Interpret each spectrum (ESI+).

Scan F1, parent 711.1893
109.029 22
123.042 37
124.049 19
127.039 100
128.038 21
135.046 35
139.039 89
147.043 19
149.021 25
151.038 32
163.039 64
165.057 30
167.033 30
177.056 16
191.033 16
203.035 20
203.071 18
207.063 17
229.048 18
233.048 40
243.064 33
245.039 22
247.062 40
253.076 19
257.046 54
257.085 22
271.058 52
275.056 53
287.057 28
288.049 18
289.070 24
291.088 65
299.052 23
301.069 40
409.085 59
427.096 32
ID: Tentative composition C35H35O16+. This scan alone may not settle the call. Estimated probability 0.80. Elutes at 2.7 min.
Annotated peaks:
  109.029 C6H5O2+
  127.039 C6H7O3+
  139.039 C7H7O3+
  147.043 C9H7O2+
  163.039 C9H7O3+
  191.033 C10H7O4+
  203.035 C11H7O4+
  203.071 C12H11O3+
  229.048 C13H9O4+
  243.064 C14H11O4+
  257.046 C14H9O5+
  257.085 C8H17O9+
  275.056 C14H11O6+
  288.049 C11H12O9+•
  289.070 C15H13O6+
  301.069 C16H13O6+
  409.085 C11H21O16+

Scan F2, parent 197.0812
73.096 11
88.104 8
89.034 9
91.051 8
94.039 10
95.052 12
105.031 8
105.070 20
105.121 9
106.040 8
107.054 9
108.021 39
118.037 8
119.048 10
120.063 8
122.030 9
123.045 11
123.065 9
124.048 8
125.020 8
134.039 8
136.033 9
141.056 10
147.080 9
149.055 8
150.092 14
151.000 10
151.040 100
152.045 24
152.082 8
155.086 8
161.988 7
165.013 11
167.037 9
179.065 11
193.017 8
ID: Ion C10H13O4+, likely [M+H]+ of C10H12O4; structure open. Elutes at 2.8 min.

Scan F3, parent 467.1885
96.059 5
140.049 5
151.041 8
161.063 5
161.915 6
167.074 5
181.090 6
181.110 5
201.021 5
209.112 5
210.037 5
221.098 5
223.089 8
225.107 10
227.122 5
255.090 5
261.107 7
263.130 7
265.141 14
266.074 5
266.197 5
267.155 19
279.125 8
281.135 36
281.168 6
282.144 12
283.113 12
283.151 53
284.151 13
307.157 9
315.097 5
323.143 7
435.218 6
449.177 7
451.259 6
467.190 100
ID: Tentative composition C21H32NaO10+. This ion alone may not settle the call. Elutes at 3.0 min.

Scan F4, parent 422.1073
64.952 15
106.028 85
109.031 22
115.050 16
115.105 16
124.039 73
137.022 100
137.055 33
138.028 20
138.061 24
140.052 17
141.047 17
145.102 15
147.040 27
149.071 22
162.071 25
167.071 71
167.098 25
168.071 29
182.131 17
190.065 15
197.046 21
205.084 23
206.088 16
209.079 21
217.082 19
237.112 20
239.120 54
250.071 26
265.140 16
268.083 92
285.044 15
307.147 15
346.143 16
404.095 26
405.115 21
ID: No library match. No confident formula. Precursor loses H2O to 404.095. By mass alone: 145.102 C11H13+. Elutes at 3.0 min.

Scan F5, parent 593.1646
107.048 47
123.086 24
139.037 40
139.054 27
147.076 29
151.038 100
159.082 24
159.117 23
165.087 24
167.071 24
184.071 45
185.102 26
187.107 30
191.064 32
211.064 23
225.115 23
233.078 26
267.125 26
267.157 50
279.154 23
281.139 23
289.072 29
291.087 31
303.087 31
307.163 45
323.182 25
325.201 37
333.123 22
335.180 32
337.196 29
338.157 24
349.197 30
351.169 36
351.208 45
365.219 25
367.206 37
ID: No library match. No confident formula. By mass alone: 167.071 C9H11O3+, 159.117 C12H15+, 147.076 C5H11N2O3+. Elutes at 3.6 min.

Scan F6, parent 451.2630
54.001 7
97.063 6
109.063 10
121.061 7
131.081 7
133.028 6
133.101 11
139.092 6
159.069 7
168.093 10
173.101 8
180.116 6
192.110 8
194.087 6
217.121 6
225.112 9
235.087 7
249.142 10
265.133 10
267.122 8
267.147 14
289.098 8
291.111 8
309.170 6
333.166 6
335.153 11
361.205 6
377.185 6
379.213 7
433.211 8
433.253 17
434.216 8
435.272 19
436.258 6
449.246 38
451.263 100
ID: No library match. No confident formula. Precursor loses H2O to 433.253. By mass alone: 133.101 C10H13+, 131.081 C5H11N2O2+. Elutes at 3.7 min.

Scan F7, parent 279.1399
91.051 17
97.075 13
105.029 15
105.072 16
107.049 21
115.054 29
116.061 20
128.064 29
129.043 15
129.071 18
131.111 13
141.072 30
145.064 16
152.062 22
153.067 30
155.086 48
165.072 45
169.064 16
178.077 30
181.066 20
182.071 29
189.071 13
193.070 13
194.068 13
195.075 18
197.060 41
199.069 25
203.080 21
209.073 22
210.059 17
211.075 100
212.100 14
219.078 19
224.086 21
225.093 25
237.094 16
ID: Tentative composition C19H19O2+. This scan alone may not settle the call. Some main peaks are unassigned, so the spectrum may be mixed. Elutes at 3.8 min.

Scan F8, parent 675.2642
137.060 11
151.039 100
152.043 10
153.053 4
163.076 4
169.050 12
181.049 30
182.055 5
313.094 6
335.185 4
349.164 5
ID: Tentatively COc1cc(CC(CO)C(CO)Cc2ccc(OC3OC(COC(=O)c4ccc(O)c(OC)c4)C(O)C(O)C3O)c(OC)c2)ccc1O or a related isomer (C34H42O14, [M+H]+). Estimated probability 0.52. Elutes at 3.8 min.
Candidates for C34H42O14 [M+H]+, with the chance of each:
  COc1cc(CC(CO)C(CO)Cc2ccc(OC3OC(COC(=O)c4ccc(O)c(OC)c4)C(O)C(O)C3O)c(OC)c2)ccc1O (0.41)
  none of these (0.59)
Annotated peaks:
  137.060 C8H9O2+
  151.039 C8H7O3+
  163.076 C10H11O2+
  169.050 C8H9O4+
  181.049 C9H9O4+
  335.185 C19H27O5+
  349.164 C19H25O6+

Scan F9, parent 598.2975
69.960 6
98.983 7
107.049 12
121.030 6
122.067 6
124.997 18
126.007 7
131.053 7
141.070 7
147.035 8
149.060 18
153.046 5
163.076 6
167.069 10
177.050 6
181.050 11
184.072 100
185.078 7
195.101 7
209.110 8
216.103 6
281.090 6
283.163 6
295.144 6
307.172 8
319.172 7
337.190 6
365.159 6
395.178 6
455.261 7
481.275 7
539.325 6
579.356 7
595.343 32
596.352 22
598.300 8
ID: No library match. No confident formula. By mass alone: 141.070 C11H9+. Elutes at 3.9 min.

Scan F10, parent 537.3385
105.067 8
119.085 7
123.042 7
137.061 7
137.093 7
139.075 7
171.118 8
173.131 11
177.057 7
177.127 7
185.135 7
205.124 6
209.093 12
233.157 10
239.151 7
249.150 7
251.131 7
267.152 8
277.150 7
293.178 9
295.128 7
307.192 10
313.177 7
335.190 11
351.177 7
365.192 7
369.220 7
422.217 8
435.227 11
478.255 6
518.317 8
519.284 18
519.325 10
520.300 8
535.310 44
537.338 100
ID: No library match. No confident formula. By mass alone: 137.061 C8H9O2+, 119.085 C9H11+. Elutes at 4.1 min.

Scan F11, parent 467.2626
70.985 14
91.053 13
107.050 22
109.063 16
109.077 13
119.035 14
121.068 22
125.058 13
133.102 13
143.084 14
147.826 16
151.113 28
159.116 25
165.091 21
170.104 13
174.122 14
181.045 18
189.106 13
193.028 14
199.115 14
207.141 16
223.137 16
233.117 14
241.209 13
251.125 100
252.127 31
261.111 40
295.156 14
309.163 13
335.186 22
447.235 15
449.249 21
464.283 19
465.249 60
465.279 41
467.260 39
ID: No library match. No confident formula. By mass alone: 159.116 C12H15+. Elutes at 4.2 min.

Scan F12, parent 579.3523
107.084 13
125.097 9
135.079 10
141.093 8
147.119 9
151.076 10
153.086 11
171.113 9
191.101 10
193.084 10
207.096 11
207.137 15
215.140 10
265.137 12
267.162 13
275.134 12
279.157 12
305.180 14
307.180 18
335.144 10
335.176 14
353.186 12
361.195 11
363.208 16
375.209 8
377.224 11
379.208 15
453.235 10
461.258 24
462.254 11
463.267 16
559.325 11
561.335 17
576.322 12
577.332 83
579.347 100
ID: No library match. No confident formula. By mass alone: 125.097 C8H13O+. Elutes at 4.5 min.

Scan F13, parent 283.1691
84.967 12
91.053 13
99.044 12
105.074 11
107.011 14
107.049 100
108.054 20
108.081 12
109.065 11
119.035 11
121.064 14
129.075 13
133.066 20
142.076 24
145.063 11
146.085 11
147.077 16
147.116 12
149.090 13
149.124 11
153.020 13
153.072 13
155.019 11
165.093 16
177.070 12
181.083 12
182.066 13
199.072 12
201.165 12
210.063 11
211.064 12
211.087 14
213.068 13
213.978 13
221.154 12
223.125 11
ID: Composition C19H23O2+; not identified further. Some main peaks are unassigned, so the spectrum may be mixed. Elutes at 4.5 min.

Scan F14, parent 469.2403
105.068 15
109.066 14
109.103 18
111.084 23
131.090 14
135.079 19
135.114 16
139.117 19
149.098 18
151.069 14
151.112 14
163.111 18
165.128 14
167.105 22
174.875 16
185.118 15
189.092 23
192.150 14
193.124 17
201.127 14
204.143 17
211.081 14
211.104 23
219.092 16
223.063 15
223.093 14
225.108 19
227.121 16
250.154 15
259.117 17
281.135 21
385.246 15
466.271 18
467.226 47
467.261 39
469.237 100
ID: Tentative composition C25H35F2O6+. Elutes at 4.6 min.

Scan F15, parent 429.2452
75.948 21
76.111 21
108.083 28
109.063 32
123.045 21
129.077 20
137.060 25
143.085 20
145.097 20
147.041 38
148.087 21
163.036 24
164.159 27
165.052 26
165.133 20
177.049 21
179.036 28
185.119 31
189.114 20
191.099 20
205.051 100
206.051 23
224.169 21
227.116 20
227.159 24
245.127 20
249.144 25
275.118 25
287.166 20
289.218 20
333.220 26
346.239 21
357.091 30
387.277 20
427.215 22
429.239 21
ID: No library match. No confident formula. By mass alone: 145.097 C6H13N2O2+, 143.085 C11H11+, 137.060 C8H9O2+, 123.045 C7H7O2+. Elutes at 4.6 min.

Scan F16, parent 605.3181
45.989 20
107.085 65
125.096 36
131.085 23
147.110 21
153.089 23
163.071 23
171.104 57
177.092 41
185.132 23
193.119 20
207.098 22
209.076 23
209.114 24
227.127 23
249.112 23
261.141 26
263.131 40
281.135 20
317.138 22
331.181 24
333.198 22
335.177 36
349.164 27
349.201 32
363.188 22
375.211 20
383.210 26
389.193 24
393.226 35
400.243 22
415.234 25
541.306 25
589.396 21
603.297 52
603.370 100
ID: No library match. No confident formula. By mass alone: 131.085 C10H11+, 107.085 C8H11+. Elutes at 4.6 min.

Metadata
Study organism: Homo sapiens
Acquired on: maXis
Preparation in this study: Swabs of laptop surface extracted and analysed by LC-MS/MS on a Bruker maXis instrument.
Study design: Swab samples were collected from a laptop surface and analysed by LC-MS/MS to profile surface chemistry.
Setting: laptop surface
Reinjection: yes
Material: laptop surface swab
Data set: laptop v3
Repository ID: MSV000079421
